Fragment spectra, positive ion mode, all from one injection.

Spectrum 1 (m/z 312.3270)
- >15%: 312.3300 [C20H42NO+ precursor], 86.0594 [C4H8NO+], 71.0833, 88.0748 [C4H10NO+], 57.0681 [C4H9+]
- <15%: 102.0868, 214.2219, 135.1147, 229.9781, 304.0102
[M+H]+ of C20H41NO; a weak lead is 4-hexadecylmorpholine, CCCCCCCCCCCCCCCCN1CCOCC1 or something close to it. Confidence 0.62. Eluted at 1750 s.
Ranked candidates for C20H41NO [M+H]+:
  4-hexadecylmorpholine, CCCCCCCCCCCCCCCCN1CCOCC1: 0.62
  Icosanamide, CCCCCCCCCCCCCCCCCCCC(N)=O: 0.07
  other: 0.31

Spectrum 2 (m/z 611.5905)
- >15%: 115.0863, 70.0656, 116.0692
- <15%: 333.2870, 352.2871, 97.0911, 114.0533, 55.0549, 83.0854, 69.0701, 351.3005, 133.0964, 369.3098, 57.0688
Fragments with one fitting formula: 116.0692 C5H10NO2+, 115.0863 C5H11N2O+, 70.0656 C4H8N+. Tentative formulas, best first: C41H75N2O+ (score 0.13, explains 64%). Eluted at 1760 s.

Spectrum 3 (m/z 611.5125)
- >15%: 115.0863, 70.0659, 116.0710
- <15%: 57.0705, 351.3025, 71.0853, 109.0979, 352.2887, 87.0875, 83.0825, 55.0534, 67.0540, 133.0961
Fragments with one fitting formula: 116.0710 C5H10NO2+, 115.0863 C5H11N2O+, 71.0853 C5H11+, 70.0659 C4H8N+, 57.0705 C4H9+. Tentative formulas, best first: C39H67N2O3+ (score 0.08, explains 77%). Eluted at 1794 s.

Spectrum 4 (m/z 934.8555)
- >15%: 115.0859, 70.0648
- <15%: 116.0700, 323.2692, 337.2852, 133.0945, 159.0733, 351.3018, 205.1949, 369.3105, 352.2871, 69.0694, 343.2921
Fragments with one fitting formula: 116.0700 C5H10NO2+, 115.0859 C5H11N2O+, 70.0648 C4H8N+. Eluted at 1750 s.

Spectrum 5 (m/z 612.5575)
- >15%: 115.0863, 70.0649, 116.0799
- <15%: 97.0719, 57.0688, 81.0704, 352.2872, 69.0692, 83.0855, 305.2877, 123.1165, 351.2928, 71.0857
Fragments with one fitting formula: 115.0863 C5H11N2O+, 70.0649 C4H8N+, 57.0688 C4H9+. Eluted at 1781 s.

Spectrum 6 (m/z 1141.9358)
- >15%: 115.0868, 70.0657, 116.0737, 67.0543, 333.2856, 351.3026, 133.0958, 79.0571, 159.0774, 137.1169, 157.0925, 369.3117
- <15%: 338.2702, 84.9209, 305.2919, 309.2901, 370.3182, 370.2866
Fragments with one fitting formula: 133.0958 C5H13N2O2+, 115.0868 C5H11N2O+, 70.0657 C4H8N+. Eluted at 1785 s.

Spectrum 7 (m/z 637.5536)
- >15%: 115.0857 [C5H11N2O+], 70.0646 [C4H8N+], 116.0710 [C5H10NO2+], 57.0330 [C3H5O+], 114.0551 [C5H8NO2+], 351.3059, 352.2701
- <15%: 333.2897 [C21H37N2O+], 88.0733, 95.0853 [C7H11+], 306.2625 [C16H36NO4+], 365.3030, 237.2167, 69.0662, 85.1021 [C6H13+], 319.3336 [C23H43+], 71.0475 [C4H7O+], 387.3038
Tentative composition C38H73N2O5+. Likely class: Carboxylic acids and derivatives. Confidence 0.62. Eluted at 1762 s.
Ranked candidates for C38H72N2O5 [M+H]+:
  CCCCCCCCC=CCCCC(CCCCCCCC(=O)NC(CCCN)C(=O)O)OC(=O)CCCCCCCCCC: 0.05
  CCCCCCCCC=CCCCCCCCCCC(=O)OC(CCCCCC)CCCCCC(=O)NC(CCCN)C(=O)O: 0.05
  CCCCCC=CCCCCCCCC(=O)OC(CCCCCCCCC)CCCCCCCC(=O)NC(CCCN)C(=O)O: 0.04
  CCCCCCC=CCCCCCCCC(=O)OC(CCCCCCCC)CCCCCCCC(=O)NC(CCCN)C(=O)O: 0.03
  other: 0.83

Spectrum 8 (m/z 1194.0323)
- >15%: 115.0879 [C5H11N2O+], 338.2683
- <15%: 70.0654 [C4H8N+], 337.2740, 323.2738 [C24H35+], 274.0777 [C7H16NO10+], 597.5142, 119.0847 [C9H11+], 355.2977, 236.2310, 95.0821, 116.0739, 133.0955 [C5H13N2O2+], 83.0885, 369.3162 [C26H41O+], 866.6677 [C50H92NO10+], 292.3368, 164.1145
Tentative composition C70H137N4O10+. This ion alone may not settle the call. Confidence 0.73. Eluted at 1743 s.

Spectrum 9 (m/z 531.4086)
- >15%: 104.9988, 86.9876, 85.0958, 443.9556, 273.1716 [C14H25O5+]
[M+H]+ of C30H58O5S; a weak lead is Didodecyl 3,3'-sulphinylbispropionate, CCCCCCCCCCCCOC(=O)CC[S+]([O-])CCC(=O)OCCCCCCCCCCCC or something close to it. Confidence 0.56. Eluted at 1783 s.
Ranked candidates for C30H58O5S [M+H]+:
  Didodecyl 3,3'-sulphinylbispropionate, CCCCCCCCCCCCOC(=O)CC[S+]([O-])CCC(=O)OCCCCCCCCCCCC: 0.56
  dibutyl 2-(1-hexadecoxyethylsulfanyl)butanedioate, CCCCCCCCCCCCCCCCOC(C)SC(CC(=O)OCCCC)C(=O)OCCCC: 0.03
  other: 0.41

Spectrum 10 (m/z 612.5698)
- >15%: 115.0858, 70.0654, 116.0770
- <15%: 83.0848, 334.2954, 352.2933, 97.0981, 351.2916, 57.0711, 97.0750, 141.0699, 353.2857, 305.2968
Fragments with one fitting formula: 115.0858 C5H11N2O+, 83.0848 C6H11+, 70.0654 C4H8N+. Eluted at 1766 s.

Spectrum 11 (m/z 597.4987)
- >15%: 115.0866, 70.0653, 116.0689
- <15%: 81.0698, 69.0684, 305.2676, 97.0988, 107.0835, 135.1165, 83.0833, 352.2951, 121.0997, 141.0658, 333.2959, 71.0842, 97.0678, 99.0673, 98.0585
Fragments with one fitting formula: 116.0689 C5H10NO2+, 115.0866 C5H11N2O+, 70.0653 C4H8N+, 69.0684 C5H9+. Tentative formulas, best first: C38H65N2O3+ (score 0.27, explains 81%). Eluted at 1753 s.

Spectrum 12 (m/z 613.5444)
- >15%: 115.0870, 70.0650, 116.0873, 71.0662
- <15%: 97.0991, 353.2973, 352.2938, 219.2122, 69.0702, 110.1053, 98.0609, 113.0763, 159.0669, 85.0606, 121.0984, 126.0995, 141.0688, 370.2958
Tentative composition C36H71N2O5+. The selected precursor is its M+2 isotope peak. Confidence 0.63. Eluted at 1764 s.

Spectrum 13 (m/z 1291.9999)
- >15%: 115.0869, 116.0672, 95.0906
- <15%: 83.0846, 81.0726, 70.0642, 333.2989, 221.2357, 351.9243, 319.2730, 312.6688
Fragments with one fitting formula: 115.0869 C5H11N2O+, 83.0846 C6H11+, 70.0642 C4H8N+. Eluted at 1796 s.

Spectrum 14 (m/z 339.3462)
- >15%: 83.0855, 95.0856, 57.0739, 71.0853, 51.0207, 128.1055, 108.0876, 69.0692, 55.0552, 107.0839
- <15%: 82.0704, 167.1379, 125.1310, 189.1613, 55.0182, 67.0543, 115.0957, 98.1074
Fragments with one fitting formula: 125.1310 C9H17+, 83.0855 C6H11+, 71.0853 C5H11+, 69.0692 C5H9+, 55.0552 C4H7+, 55.0182 C3H3O+. Eluted at 1757 s.

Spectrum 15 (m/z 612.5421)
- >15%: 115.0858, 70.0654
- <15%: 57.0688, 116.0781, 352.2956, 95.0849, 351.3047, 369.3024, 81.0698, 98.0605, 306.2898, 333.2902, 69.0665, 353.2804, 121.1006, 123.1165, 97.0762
C36H71N2O5+; most likely C36H70N2O5 as [M+H]+. No structure assigned. Likely class: Carboxylic acids and derivatives. The selected precursor is its M+1 isotope peak. Confidence 0.88. Eluted at 1757 s.

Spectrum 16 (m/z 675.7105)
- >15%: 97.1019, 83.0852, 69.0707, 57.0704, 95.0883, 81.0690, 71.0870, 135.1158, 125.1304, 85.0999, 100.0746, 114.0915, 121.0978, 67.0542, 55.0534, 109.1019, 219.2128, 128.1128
Fragments with one fitting formula: 109.1019 C8H13+, 97.1019 C7H13+, 85.0999 C6H13+, 83.0852 C6H11+, 71.0870 C5H11+, 69.0707 C5H9+, 57.0704 C4H9+, 55.0534 C4H7+. Tentative formulas, best first: C45H91N2O+ (score 0.18, explains 81%). Eluted at 1749 s.

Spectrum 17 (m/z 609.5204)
- >15%: 70.0640 [C4H8N+], 115.0879 [C5H11N2O+]
- <15%: 133.0929, 107.0853 [C8H11+], 333.2840, 149.1283 [C6H17N2O2+], 116.0698 [C5H10NO2+], 99.0954, 307.2703, 69.0686 [C5H9+], 317.2502 [C21H33O2+], 305.3024, 342.2624 [C19H36NO4+], 353.2791 [C20H37N2O3+], 123.1107
[M+H]+ of C36H68N2O5; a weak lead is CCCCCCCCC=CCCCCCCCC(=O)OC(CCCCCC)CCCCCC(=O)NC(CCCN)C(=O)O or something close to it. Likely class: Carboxylic acids and derivatives. Confidence 0.51. Eluted at 1768 s.
Ranked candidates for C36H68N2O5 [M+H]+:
  CCCCCC=CCCCCCCCC(=O)OC(CCCCCCCC)CCCCCCC(=O)NC(CCCN)C(=O)O: 0.07
  CCCCCCC=CCCCCCCCC(=O)OC(CCCCCCC)CCCCCCC(=O)NC(CCCN)C(=O)O: 0.06
  CCCCCCCC=CCCCCCCCC(=O)OC(CCCCCC)CCCCCCC(=O)NC(CCCN)C(=O)O: 0.06
  CCCCCCCCC=CCCCCCCCC(=O)OC(CCCCCC)CCCCCC(=O)NC(CCCN)C(=O)O: 0.06
  CCCCC=CCCCCCCCC(=O)OC(CCCCCCCC)CCCCCCCC(=O)NC(CCCN)C(=O)O: 0.05
  other: 0.70

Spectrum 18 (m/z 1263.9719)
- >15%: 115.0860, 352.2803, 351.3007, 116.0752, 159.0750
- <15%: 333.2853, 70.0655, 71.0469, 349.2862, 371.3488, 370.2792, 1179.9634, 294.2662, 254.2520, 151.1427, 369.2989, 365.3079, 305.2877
Fragments with one fitting formula: 115.0860 C5H11N2O+, 70.0655 C4H8N+. Eluted at 1765 s.

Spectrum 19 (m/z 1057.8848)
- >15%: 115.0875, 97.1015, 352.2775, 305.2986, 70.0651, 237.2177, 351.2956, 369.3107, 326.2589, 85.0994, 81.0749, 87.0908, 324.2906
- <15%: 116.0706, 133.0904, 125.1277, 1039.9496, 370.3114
Fragments with one fitting formula: 116.0706 C5H10NO2+, 115.0875 C5H11N2O+, 97.1015 C7H13+, 87.0908 C4H11N2+, 85.0994 C6H13+, 70.0651 C4H8N+. Eluted at 1770 s.

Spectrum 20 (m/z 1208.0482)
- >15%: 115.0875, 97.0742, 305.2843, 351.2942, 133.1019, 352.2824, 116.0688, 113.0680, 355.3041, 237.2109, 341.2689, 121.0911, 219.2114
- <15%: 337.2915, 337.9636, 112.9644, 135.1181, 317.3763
Fragments with one fitting formula: 135.1181 C10H15+, 115.0875 C5H11N2O+. Eluted at 1769 s.

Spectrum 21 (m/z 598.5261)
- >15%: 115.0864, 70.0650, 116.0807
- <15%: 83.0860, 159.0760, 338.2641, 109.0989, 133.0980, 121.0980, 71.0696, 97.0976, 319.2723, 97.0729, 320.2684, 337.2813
Tentative composition C35H69N2O5+. The selected precursor is its M+1 isotope peak. Confidence 0.65. Eluted at 1741 s.

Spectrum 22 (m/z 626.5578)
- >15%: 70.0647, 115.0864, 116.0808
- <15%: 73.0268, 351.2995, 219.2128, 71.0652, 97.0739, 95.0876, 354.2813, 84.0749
Tentative composition C37H73N2O5+. The selected precursor is its M+1 isotope peak. Confidence 0.50. Eluted at 1774 s.

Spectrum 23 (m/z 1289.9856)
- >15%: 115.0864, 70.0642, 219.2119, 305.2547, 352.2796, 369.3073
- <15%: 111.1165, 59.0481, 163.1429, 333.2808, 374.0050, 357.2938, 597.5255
Fragments with one fitting formula: 163.1429 C7H19N2O2+, 115.0864 C5H11N2O+, 111.1165 C8H15+, 70.0642 C4H8N+, 59.0481 C3H7O+. Eluted at 1770 s.

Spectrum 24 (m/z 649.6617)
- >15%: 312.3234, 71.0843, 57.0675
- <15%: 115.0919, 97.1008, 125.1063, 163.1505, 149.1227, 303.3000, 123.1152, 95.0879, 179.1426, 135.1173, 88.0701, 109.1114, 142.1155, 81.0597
Fragments with one fitting formula: 97.1008 C7H13+, 71.0843 C5H11+. Tentative formulas, best first: C42H85N2O2+ (score 0.25, explains 54%). Eluted at 1751 s.

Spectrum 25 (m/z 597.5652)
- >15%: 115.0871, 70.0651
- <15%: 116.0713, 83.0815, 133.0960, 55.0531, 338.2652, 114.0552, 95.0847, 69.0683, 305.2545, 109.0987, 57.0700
Fragments with one fitting formula: 116.0713 C5H10NO2+, 115.0871 C5H11N2O+, 70.0651 C4H8N+. Eluted at 1753 s.

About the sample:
Organism: Streptomyces sp.
Acquired on: 6530A Q-TOF LC/MS
Run details: latitude and longitude as deposited: 26.59 N, 102.03 W; strain: CC228A
Title: Mexican Actinobacterial Isolates
Tags: Streptomyces, Nocardia, Natural products
